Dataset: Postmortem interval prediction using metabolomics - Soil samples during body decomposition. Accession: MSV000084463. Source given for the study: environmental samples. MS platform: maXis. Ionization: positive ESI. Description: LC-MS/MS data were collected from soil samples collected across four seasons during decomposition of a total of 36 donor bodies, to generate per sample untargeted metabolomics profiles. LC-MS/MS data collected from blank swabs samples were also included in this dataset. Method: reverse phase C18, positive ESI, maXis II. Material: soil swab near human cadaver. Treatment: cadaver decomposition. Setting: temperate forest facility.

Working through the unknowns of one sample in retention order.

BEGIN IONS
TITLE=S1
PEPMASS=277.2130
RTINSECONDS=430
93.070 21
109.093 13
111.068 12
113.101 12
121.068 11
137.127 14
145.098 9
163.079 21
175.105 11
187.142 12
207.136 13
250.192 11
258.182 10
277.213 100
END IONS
Ion formula probably C18H29O2+. A better scan would help confirm this.

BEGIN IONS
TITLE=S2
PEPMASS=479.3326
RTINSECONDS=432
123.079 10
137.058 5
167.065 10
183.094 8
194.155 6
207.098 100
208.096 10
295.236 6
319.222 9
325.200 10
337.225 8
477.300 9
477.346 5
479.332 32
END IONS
C26H48NaO6+; most likely C26H48O6 as [M+Na]+. No structure assigned. Estimated probability 0.78.

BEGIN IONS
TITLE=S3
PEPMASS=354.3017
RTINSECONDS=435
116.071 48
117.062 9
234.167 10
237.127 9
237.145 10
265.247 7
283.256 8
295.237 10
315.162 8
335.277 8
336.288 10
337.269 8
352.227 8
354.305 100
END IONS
Low-mass fragments fit 116.071 C5H10NO2+. Candidate ion formulas, none certain: C21H40NO3+ (29% of fragment height). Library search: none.

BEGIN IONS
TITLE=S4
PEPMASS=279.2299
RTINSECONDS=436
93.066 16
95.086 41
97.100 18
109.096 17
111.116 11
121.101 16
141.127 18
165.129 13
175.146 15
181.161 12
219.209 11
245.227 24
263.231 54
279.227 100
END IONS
Mass differences fit C2H4O2 to 219.209. Low-mass fragments fit 111.116 C8H15+, 97.100 C7H13+, 95.086 C7H11+. Formula: undetermined. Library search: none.

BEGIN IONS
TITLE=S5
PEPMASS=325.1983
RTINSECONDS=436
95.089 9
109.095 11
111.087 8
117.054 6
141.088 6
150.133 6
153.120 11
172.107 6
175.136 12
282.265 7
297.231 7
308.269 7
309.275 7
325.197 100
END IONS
Low-mass fragments fit 117.054 C5H9O3+. Formula: undetermined. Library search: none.

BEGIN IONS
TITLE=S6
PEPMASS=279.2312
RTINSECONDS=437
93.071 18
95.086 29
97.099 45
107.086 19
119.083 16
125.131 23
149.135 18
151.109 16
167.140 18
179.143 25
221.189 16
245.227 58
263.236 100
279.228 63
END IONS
Assigned ions: 179.143 C12H19O+, 125.131 C9H17+, 107.086 C8H11+, 95.086 C7H11+. The ion is C18H31O2+.

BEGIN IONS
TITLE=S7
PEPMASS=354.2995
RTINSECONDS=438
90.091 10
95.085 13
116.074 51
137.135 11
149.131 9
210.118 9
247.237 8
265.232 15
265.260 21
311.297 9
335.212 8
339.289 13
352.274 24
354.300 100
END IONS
Mass differences fit HNCO to 311.297. Ion formula probably C21H40NO3+. A better scan would help confirm this.

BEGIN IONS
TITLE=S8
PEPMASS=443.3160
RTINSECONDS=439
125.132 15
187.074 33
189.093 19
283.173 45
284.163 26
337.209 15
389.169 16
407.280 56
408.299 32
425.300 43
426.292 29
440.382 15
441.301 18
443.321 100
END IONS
Mass differences fit NH3 to 426.292. Low-mass fragments fit 125.132 C9H17+. Formula: undetermined. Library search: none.

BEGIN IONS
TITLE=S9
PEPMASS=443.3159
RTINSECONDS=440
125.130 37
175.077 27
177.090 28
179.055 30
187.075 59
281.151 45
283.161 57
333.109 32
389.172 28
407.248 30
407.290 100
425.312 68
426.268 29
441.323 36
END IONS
Main product ions: 407.290 C28H39O2+, 187.075 C12H11O2+, 177.090 C11H13O2+, 175.077 C11H11O2+. Ion formula probably C28H43O4+. Much of the strong signal is not assigned to this ion.

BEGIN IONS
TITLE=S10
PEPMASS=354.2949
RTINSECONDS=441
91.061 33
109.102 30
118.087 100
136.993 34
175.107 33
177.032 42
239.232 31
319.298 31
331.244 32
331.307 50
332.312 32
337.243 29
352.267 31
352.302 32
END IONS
Ion formula probably C21H40NO3+. A better scan would help confirm this. Much of the strong signal is not assigned to this ion.

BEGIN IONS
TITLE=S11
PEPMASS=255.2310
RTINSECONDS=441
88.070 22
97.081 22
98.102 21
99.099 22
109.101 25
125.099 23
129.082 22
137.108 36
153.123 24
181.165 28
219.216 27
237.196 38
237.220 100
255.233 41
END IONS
Mass differences fit H2O to 237.220. Main product ions: 237.220 C16H29O+, 109.101 C8H13+. Ion formula probably C16H31O2+. Much of the strong signal is not assigned to this ion.

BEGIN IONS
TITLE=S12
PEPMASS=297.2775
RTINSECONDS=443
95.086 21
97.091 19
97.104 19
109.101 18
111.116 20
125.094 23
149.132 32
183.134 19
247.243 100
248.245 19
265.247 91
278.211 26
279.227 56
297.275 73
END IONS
Low-mass fragments fit 111.116 C8H15+. Formula: undetermined. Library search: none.

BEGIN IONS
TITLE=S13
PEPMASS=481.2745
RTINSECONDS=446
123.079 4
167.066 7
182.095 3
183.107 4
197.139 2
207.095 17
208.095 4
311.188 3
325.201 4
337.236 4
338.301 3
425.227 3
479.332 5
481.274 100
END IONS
C24H42NaO8+; most likely C24H42O8 as [M+Na]+. No structure assigned. Class: Carboxylic acids and derivatives. Another ion of the same compound would help confirm this. Estimated probability 0.88.

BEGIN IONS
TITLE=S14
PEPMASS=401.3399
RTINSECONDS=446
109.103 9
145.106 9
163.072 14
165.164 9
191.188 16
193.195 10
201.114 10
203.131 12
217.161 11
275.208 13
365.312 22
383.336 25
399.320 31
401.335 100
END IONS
Low-mass fragments fit 165.164 C12H21+. Formula: undetermined. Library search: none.

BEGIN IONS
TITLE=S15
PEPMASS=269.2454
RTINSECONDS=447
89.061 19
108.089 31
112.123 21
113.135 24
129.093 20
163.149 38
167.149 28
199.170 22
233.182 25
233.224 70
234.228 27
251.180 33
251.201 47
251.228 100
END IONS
Mass differences fit 2 H2O to 233.224. Ion formula probably C17H33O2+. A better scan would help confirm this. Much of the strong signal is not assigned to this ion.

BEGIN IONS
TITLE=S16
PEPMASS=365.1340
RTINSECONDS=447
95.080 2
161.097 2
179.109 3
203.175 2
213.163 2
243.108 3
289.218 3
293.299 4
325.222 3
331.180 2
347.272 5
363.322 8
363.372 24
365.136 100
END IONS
The ion is C20H22NaO5+. Another ion of the same compound would help confirm this.

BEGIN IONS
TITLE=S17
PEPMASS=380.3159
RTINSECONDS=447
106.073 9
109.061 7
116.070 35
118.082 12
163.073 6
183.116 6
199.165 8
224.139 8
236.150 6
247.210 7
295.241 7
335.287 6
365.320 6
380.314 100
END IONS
Ion formula probably C23H42NO3+. A better scan would help confirm this.

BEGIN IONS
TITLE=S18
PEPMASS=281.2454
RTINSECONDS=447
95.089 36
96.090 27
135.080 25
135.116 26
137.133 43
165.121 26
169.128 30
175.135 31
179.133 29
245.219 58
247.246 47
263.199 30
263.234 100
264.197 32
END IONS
Mass differences fit H2O to 263.234. Peaks explained: 263.234 C18H31O+, 137.133 C10H17+. Ion formula probably C18H33O2+. Much of the strong signal is not assigned to this ion.

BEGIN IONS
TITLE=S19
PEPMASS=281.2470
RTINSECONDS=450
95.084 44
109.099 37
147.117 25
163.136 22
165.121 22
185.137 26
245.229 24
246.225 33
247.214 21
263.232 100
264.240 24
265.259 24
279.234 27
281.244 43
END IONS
Mass differences fit 2 H2O to 245.229. Assigned ions: 245.229 C18H29+, 147.117 C11H15+, 95.084 C7H11+. Ion formula probably C18H33O2+. Much of the strong signal is not assigned to this ion.

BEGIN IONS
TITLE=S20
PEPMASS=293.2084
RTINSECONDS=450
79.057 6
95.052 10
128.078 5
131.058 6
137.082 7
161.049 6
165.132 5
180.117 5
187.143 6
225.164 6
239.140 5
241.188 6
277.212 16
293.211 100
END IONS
Ion formula probably C18H29O3+. A better scan would help confirm this.

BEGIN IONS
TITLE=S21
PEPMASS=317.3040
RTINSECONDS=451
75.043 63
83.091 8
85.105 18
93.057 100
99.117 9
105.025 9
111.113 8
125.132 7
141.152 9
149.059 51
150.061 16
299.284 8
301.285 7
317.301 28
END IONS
Main product ions: 125.132 C9H17+, 99.117 C7H15+, 75.043 C3H7O2+. Ion formula probably C19H41O3+.

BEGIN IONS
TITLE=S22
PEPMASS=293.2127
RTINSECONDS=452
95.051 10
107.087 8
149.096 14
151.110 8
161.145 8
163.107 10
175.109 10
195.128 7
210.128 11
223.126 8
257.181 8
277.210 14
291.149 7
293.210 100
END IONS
Ion formula probably C18H29O3+. A better scan would help confirm this.

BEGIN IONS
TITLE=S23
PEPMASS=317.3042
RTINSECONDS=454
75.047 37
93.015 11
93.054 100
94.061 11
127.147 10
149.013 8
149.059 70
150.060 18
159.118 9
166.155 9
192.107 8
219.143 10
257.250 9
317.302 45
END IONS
Ion formula probably C19H41O3+.

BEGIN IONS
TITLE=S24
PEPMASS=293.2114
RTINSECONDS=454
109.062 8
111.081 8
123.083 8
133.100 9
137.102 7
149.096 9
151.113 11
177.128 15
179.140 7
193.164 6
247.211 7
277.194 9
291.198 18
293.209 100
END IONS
C18H29O3+; most likely C18H28O3 as [M+H]+. No structure assigned.

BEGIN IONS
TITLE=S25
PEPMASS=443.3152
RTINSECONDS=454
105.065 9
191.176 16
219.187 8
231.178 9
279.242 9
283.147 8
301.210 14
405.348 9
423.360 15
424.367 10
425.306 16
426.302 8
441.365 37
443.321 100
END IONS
Mass differences fit H2O to 425.306. Formula: undetermined. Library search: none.

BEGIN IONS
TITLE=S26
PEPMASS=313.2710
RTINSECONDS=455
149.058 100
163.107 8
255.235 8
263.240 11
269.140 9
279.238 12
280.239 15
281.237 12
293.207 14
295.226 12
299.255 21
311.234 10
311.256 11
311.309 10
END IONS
Ion formula probably C19H37O3+. A better scan would help confirm this. Much of the strong signal is not assigned to this ion.

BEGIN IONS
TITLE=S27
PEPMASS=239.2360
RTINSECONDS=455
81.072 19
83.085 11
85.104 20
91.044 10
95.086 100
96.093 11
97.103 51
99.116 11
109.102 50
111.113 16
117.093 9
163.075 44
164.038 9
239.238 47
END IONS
The ion is C16H31O+. A better scan would help confirm this. Estimated probability 0.96.

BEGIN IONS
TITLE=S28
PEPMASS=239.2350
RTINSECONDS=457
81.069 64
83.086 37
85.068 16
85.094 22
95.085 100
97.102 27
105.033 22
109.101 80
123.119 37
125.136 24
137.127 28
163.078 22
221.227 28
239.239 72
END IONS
Ion formula probably C16H31O+. Estimated probability 0.87.

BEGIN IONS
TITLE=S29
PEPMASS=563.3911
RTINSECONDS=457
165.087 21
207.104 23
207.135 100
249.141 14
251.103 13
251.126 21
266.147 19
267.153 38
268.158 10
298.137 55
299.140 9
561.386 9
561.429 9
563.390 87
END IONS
Fragments: 207.135 C11H20NaO2+, 207.104 C12H15O3+, 165.087 C8H14NaO2+. Ion formula probably C31H56NaO7+. Estimated probability 0.53.
